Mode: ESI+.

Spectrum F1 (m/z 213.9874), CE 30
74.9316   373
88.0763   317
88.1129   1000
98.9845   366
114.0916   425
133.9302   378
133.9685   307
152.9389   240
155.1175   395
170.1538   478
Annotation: Not annotated. The spectrum may be mixed. tR 0.9 min.

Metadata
Organism or sample type: Homo sapiens
Instrument: Thermo Q Exactive Orbitrap
Strain: mobilized peripheral blood CD34+ cells
Material: cultured cells
Sample metadata: group: mPB-CD34+; chromatography: Reversed phase; ACQUITY UPLC HSS T3 (150 x 2.1mm,1.8um)
Data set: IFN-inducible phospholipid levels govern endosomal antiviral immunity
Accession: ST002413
